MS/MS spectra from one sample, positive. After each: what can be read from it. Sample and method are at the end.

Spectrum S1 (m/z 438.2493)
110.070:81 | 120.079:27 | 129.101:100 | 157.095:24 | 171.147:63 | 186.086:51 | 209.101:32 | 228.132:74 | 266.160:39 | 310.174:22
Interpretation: Formula: undetermined. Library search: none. It comes off at 3.7 min.

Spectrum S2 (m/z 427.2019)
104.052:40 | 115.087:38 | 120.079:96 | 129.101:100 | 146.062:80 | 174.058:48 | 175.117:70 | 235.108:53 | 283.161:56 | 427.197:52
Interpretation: By mass alone: 115.087 C5H11N2O+. Formula: undetermined. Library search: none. It comes off at 3.3 min.

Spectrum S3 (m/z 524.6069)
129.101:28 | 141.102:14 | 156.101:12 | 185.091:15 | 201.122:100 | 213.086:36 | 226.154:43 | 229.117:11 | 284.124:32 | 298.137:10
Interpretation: Formula: undetermined. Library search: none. It comes off at 3.5 min.

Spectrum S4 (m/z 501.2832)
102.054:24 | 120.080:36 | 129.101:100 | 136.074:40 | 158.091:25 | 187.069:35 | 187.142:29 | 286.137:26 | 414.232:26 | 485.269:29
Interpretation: By mass alone: 102.054 C4H8NO2+. Formula: undetermined. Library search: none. It comes off at 3.5 min.

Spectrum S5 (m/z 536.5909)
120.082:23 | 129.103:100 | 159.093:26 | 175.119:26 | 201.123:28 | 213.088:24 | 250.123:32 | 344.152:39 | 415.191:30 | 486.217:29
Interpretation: Formula: undetermined. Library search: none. It comes off at 4.6 min.

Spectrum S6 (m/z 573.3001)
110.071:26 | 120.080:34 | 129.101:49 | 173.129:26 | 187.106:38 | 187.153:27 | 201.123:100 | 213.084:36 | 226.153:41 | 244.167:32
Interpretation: Formula: undetermined. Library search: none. It comes off at 4.5 min.

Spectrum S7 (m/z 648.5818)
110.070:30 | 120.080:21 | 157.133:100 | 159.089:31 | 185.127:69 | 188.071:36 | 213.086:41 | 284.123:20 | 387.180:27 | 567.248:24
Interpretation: Formula: undetermined. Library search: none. It comes off at 4.2 min.

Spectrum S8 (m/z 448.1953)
110.070:9 | 120.080:19 | 127.087:6 | 129.101:18 | 133.061:11 | 159.090:6 | 183.078:100 "C13H11O+" | 184.082:11 | 187.107:7 | 227.104:8 "C15H15O2+"
Interpretation: Tentative composition C23H30NO8+. Confidence 0.77. It comes off at 3.9 min.
Chance of each structure for C23H29NO8 [M+H]+: C[N+](C)(CCOC(c1ccccc1)c1ccc(O)cc1)C1OC(C(=O)[O-])C(O)C(O)C1O (in silico) 0.09; C[N+](C)(CCOC(c1ccccc1)c1ccccc1O)C1OC(C(=O)[O-])C(O)C(O)C1O (in silico) 0.06; something else 0.85

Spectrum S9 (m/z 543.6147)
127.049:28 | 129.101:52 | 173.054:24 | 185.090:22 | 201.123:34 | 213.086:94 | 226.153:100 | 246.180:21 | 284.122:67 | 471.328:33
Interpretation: Formula: undetermined. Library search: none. It comes off at 3.5 min.

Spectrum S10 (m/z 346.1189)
217.040:53 | 258.066:9 | 286.061:21 "C14H9FN3O3+" | 287.069:26 "C16H12FO4+" | 328.107:100 "C17H15FN3O3+" | 328.157:8 | 329.110:17 | 330.118:12 | 331.112:7 | 346.117:53 "C17H17FN3O4+ (precursor)"
Interpretation: Tentatively 3-oxociprofloxacin, O=C1CN(c2cc3c(cc2F)c(=O)c(C(=O)O)cn3C2CC2)CCN1 (C17H16FN3O4, [M+H]+). Confidence 0.66. It comes off at 4.5 min.
Chance of each structure for C17H16FN3O4 [M+H]+: 3-oxociprofloxacin, O=C1CN(c2cc3c(cc2F)c(=O)c(C(=O)O)cn3C2CC2)CCN1 0.66; something else 0.34

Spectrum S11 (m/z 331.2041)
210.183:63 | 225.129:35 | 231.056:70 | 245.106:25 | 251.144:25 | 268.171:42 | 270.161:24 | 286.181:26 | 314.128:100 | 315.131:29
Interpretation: Neutral losses: CH3NO to 286.181. Formula: undetermined. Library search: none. It comes off at 5.1 min.

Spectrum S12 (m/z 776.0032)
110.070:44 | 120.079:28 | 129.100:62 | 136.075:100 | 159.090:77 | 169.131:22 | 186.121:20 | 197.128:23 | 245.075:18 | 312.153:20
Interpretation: Formula: undetermined. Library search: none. It comes off at 5.5 min.

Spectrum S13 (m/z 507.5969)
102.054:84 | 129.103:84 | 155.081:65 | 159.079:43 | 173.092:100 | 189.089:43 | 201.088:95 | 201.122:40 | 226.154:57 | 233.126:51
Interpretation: By mass alone: 102.054 C4H8NO2+. Formula: undetermined. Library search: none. It comes off at 3.4 min.

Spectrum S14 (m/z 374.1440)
99.088:8 | 113.107:60 "C6H13N2+" | 141.138:100 "C8H17N2+" | 142.144:11 | 233.002:17 | 239.075:27 | 246.012:28 "C13H9ClNS+" | 248.007:23 | 274.046:11 | 374.144:38 "C20H25ClN3S+ (precursor)"
Interpretation: Tentatively prochlorperazine, CN1CCN(CCCN2c3ccccc3Sc3ccc(Cl)cc32)CC1 (C20H24ClN3S, [M+H]+). Class: Benzothiazines. A better scan would help confirm this. Confidence 0.54. It comes off at 5.9 min.
Chance of each structure for C20H24ClN3S [M+H]+: prochlorperazine, CN1CCN(CCCN2c3ccccc3Sc3ccc(Cl)cc32)CC1 0.54; 4-chloro-10-[3-(4-methylpiperazin-1-yl)propyl]phenothiazine, CN1CCN(CCCN2c3ccccc3Sc3c(Cl)cccc32)CC1 0.03; 3-chloro-10-[3-(4-methylpiperazin-1-yl)propyl]phenothiazine, CN1CCN(CCCN2c3ccccc3Sc3cc(Cl)ccc32)CC1 0.03; something else 0.40

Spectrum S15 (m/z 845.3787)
110.070:22 "C5H8N3+" | 156.076:92 "C6H10N3O2+" | 230.076:27 | 269.158:40 | 315.127:23 | 343.124:68 | 356.190:25 | 490.194:39 | 559.214:20 | 845.377:100 "C37H53N10O13+ (precursor)"
Interpretation: Tentative composition C37H53N10O13+. Confidence 0.69. It comes off at 3.8 min.
Chance of each structure for C37H52N10O13 [M+H]+: CC(=O)NC(C)C(=O)NC(CC(=O)O)C(=O)NC(CC(N)=O)C(=O)NC(Cc1ccccc1)C(=O)NC(CO)C(=O)NC(CC(C)C)C(=O)NC(Cc1cnc[nH]1)C(=O)O (in silico) 0.15; something else 0.85

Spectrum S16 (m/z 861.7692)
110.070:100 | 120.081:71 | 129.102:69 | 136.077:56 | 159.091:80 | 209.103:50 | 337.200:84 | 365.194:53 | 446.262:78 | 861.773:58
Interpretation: Formula: undetermined. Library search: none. It comes off at 5.5 min.

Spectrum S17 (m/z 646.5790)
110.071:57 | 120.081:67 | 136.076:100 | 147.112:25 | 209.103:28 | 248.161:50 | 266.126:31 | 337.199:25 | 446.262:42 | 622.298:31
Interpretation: Formula: undetermined. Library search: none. It comes off at 5.5 min.

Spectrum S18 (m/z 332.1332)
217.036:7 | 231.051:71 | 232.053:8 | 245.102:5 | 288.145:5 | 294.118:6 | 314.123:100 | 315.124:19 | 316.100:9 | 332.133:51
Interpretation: Neutral losses: H2O to 314.123. Tentative formulas, best first: C14H22NO8+ (score 0.78, explains 77%). Top candidate: [M+H]+ of C14H21NO8. If C14H22NO8+: peaks explained: 316.100 C13H18NO8+, 314.123 C14H20NO7+, 294.118 C11H20NO8+, 288.145 C13H22NO6+, 245.102 C11H17O6+. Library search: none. It comes off at 4.4 min.

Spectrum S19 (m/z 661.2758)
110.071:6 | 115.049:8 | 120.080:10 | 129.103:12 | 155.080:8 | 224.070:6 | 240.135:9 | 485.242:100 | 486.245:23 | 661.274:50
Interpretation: Neutral losses: C6H8O6 to 485.242. Tentative formulas, best first: C24H45N4O17+ (score 0.11, explains 87%). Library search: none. It comes off at 5.9 min.

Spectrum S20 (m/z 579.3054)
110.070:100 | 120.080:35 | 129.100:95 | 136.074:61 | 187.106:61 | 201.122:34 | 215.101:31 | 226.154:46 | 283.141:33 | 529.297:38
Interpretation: Formula: undetermined. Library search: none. It comes off at 4.1 min.

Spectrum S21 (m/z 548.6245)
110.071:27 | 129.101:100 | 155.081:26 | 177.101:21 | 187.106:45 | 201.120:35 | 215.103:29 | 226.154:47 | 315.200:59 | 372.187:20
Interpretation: Formula: undetermined. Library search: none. It comes off at 4.1 min.

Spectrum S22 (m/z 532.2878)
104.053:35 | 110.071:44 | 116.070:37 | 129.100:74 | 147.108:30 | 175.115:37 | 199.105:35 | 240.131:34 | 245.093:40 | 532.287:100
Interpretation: By mass alone: 116.070 C5H10NO2+. Formula: undetermined. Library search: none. It comes off at 3.3 min.

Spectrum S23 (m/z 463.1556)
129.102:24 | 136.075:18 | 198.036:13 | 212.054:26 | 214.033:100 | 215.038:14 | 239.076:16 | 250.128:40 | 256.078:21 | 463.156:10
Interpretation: Tentative formulas, best first: C18H27N2O12+ (score 0.14, explains 97%). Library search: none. It comes off at 3.4 min.

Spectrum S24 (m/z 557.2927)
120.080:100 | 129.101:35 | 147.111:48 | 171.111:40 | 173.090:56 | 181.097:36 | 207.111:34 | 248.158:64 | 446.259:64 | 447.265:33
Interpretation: By mass alone: 147.111 C6H15N2O2+. Formula: undetermined. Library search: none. It comes off at 4.9 min.

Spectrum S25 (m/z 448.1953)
110.070:6 | 113.023:6 "C5H5O3+" | 120.080:13 | 129.101:18 | 136.074:7 "C8H10NO+" | 147.112:6 | 183.079:100 "C13H11O+" | 184.083:15 | 187.108:6 | 201.121:6
Interpretation: Likely formula C23H29NO8 ([M+H]+, ion C23H30NO8+). Confidence 0.71. It comes off at 4.0 min.

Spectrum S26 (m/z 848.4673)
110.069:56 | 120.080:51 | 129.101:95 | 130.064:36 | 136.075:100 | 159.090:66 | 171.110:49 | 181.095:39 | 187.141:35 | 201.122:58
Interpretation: Formula: undetermined. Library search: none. It comes off at 5.5 min.

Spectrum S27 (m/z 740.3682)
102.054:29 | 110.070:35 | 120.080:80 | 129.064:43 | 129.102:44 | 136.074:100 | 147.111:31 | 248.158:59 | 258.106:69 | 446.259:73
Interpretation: By mass alone: 102.054 C4H8NO2+. Formula: undetermined. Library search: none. It comes off at 5.7 min.

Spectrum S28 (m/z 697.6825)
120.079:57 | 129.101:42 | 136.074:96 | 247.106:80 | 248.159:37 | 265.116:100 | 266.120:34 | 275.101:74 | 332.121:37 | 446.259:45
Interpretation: Tentative formulas, best first: C43H89N2O4+ (score 0.12, explains 66%). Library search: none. It comes off at 5.7 min.

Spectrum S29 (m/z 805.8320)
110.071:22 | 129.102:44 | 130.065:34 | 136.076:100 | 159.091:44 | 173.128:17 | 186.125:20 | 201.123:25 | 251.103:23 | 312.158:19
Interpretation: By mass alone: 130.065 C9H8N+. Formula: undetermined. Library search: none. It comes off at 5.5 min.

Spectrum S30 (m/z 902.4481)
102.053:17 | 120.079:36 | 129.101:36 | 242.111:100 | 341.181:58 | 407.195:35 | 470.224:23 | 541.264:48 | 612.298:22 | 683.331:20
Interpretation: By mass alone: 102.053 C4H8NO2+. Formula: undetermined. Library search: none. It comes off at 5.8 min.

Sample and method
Organism: Homo sapiens
Mass spectrometer: maXis
Preparation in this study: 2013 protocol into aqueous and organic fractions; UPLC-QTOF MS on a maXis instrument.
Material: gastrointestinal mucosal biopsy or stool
Method: aqueous extract, maXis
Project: Human dataset
Keywords: Human, Gastrointestinal tract
Repository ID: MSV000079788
